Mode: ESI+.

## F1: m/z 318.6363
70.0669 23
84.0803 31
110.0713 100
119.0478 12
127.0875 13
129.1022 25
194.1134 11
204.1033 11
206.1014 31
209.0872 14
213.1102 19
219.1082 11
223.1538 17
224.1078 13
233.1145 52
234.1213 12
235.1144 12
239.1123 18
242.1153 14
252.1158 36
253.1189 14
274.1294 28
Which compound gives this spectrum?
By mass alone: 110.0713 C5H8N3+, 84.0803 C5H10N+. Often a marker: 110.0713 (histidine immonium), 84.0803 (lysine or pipecolate immonium); isomers are possible. tR 182 s.

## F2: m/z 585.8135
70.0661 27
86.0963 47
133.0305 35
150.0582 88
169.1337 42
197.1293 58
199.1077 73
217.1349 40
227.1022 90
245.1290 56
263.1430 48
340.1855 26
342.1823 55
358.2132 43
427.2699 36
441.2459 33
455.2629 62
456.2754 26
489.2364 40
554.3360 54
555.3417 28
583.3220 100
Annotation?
By mass alone: 169.1337 C9H17N2O+, 86.0963 C5H12N+. Often a marker: 86.0963 (leucine or isoleucine immonium); isomers are possible. tR 280 s.

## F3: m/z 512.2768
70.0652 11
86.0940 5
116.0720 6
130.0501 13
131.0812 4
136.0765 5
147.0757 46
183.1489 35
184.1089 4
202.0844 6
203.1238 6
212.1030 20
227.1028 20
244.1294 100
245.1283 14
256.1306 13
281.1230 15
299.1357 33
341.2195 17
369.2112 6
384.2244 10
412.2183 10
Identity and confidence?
By mass alone: 147.0757 C5H11N2O3+, 130.0501 C5H8NO3+, 70.0652 C4H8N+. tR 226 s.

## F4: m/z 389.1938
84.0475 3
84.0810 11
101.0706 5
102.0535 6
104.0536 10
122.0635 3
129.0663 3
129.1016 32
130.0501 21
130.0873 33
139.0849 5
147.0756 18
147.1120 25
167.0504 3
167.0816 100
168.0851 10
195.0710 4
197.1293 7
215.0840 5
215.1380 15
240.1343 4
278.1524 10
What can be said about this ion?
By mass alone: 167.0816 C8H11N2O2+, 130.0501 C5H8NO3+, 101.0706 C4H9N2O+, 84.0810 C5H10N+. tR 27 s.

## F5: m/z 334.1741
103.0549 4
120.0806 100 C8H10N+
121.0839 52
131.0485 5 C9H7O+
149.0598 5 C9H9O2+
150.0637 3
166.0860 46 C9H12NO2+
167.0897 34
168.0918 3
237.1201 5 C10H18N2NaO3+ (loss of C5H7NO)
334.1736 4 C15H25N3NaO4+ (precursor)
Annotation?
Likely Val-pro-pro, CC(C)C(N)C(=O)N1CCCC1C(=O)N1CCCC1C(=O)O or a close isomer (C15H25N3O4, [M+Na]+). This scan alone may not settle the call. Estimated probability 0.70. tR 29 s.
Possible structures for C15H25N3O4 [M+Na]+ (probability): 70% Val-pro-pro, CC(C)C(N)C(=O)N1CCCC1C(=O)N1CCCC1C(=O)O; 30% not listed

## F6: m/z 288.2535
104.0707 27 C4H10NO2+
270.2428 87 C16H32NO2+ (loss of H2O)
271.2474 13
286.2377 8
288.2537 100 C16H34NO3+ (precursor)
Identity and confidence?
C16H34NO3+; most likely C16H33NO3 as [M+H]+. No structure assigned. Estimated probability 0.75. tR 262 s.
Possible structures for C16H33NO3 [M+H]+ (probability): 30% carboxymethyl-(2-hydroxydodecyl)-dimethylazanium, CCCCCCCCCCC(O)C[N+](C)(C)CC(=O)[O-]; 70% not listed

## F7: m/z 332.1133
95.0485 13 C6H7O+
119.0482 29 C8H7O+
123.0447 50 C7H7O2+
133.0641 18 C9H9O+
136.0762 71 C8H10NO+
147.0430 19 C9H7O2+
149.0584 19
151.0389 40 C8H7O3+
161.0588 35 C10H9O2+
165.0546 15 C9H9O3+
168.0640 30
174.0903 53 C11H12NO+
202.0862 100 C12H12NO2+
203.0892 13
226.0743 13
228.0652 12 C13H10NO3+
245.0805 14 C14H13O4+ (loss of C3H5NO2)
246.0789 13
248.0938 29
286.1072 74 C16H16NO4+ (loss of CH2O2)
288.2036 12
332.1126 40 C17H18NO6+ (precursor)
What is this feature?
C17H18NO6+; most likely C17H17NO6 as [M+H]+. No structure assigned. Estimated probability 0.84. tR 239 s.

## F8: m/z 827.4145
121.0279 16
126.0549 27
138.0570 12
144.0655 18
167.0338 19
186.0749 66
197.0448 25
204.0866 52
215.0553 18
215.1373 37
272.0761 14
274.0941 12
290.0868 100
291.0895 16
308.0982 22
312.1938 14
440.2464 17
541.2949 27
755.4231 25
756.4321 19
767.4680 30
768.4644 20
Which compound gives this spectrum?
By mass alone: 144.0655 C6H10NO3+, 126.0549 C6H8NO2+. tR 229 s.

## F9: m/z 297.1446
82.0661 8
84.0813 27 C5H10N+
86.0614 6
91.0536 20 C7H7+
119.0492 24 C8H7O+
122.0610 6
124.1141 11
128.0706 24 C6H10NO2+
130.0871 7 C6H12NO2+
136.0761 100 C8H10NO+
137.0791 12
141.1385 17 C8H17N2+
150.0909 46 C9H12NO+
151.0354 10 C3H7N2O5+
151.0959 5
152.1073 5 C9H14NO+
153.0540 5 C8H9O3+
167.1187 5 C9H15N2O+
168.1028 40 C9H14NO2+
213.1229 38 C10H17N2O3+ (loss of C4H4O2)
234.1130 27 C13H16NO3+ (loss of CH5NO2)
252.1240 9
What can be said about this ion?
Best ion formula, uncertain: C14H21N2O5+. Estimated probability 0.88. tR 126 s.

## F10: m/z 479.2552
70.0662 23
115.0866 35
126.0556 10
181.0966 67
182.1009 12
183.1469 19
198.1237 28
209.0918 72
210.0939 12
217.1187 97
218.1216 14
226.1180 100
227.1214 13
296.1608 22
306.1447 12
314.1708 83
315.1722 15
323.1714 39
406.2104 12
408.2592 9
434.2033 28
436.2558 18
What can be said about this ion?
By mass alone: 115.0866 C5H11N2O+. tR 222 s.

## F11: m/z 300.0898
85.0278 7 C4H5O2+
94.0643 6 C6H8N+
104.0542 9
122.0603 85 C7H8NO+
123.0651 8
133.0314 45 C5H9O2S+
140.0704 36 C7H10NO2+
150.0540 13 C8H8NO2+
151.0385 38 C8H7O3+
153.0557 16
164.0715 10
168.0649 16 C8H10NO3+
170.0636 61 C8H12NOS+
171.0655 9
181.0495 8 C9H9O4+
188.0730 9 C8H14NO2S+
192.0672 8
206.0811 40 C11H12NO3+ (loss of C2H6O2S)
216.0689 100 C9H14NO3S+ (loss of C4H4O2)
217.0732 9
254.0836 22 C12H16NO3S+ (loss of CH2O2)
300.0880 11 C13H18NO5S+ (precursor)
Annotation?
C13H18NO5S+; most likely C13H17NO5S as [M+H]+. No structure assigned. Estimated probability 0.76. tR 253 s.

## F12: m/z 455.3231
70.0663 8
86.0974 19 C5H12N+
183.1514 3
199.1814 4 C11H23N2O+
200.1814 4
229.1549 100 C11H21N2O3+
230.1595 14
Which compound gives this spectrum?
Composition C23H43N4O5+; not identified further. This scan alone may not settle the call. Estimated probability 0.97. tR 249 s.

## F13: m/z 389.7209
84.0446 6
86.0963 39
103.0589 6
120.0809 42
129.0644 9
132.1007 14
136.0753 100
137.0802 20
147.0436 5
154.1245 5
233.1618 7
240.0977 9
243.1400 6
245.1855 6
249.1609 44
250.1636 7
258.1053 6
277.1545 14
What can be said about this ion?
By mass alone: 136.0753 C8H10NO+, 120.0809 C8H10N+, 86.0963 C5H12N+, 84.0446 C4H6NO+. Often a marker: 136.0753 (tyrosine immonium), 120.0809 (phenylalanine immonium), 86.0963 (leucine or isoleucine immonium); isomers are possible. tR 259 s.

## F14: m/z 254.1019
84.0440 5 C4H6NO+
85.0294 9
86.0608 5 C4H8NO+
87.0430 3
96.0821 7
124.0753 49 C7H10NO+
125.0780 4
151.0380 34 C8H7O3+
152.0706 68 C8H10NO2+
153.0726 7
167.0685 4
168.0614 3
169.0483 22
170.0805 21 C8H12NO3+ (loss of C4H4O2)
182.0668 4
209.0739 100
210.0772 13
254.1017 11 C12H16NO5+ (precursor)
What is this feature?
Composition C12H16NO5+; not identified further. This scan alone may not settle the call. Estimated probability 0.96. tR 215 s.

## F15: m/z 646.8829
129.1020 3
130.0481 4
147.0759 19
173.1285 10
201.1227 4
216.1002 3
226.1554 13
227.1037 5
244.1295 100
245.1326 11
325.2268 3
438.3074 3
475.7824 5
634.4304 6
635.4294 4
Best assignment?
By mass alone: 173.1285 C8H17N2O2+, 147.0759 C5H11N2O3+. tR 229 s.

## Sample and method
Source given for the study: food metagenome
Mass spectrometer: maXis
Extract: ethanol
Material: food and beverage
Method: C18 RP-UHPLC, Bruker maXis Impact Q-TOF, positive mode LC-MS/MS
Title: Global Foodomics dataset 3500
Keywords: food
MassIVE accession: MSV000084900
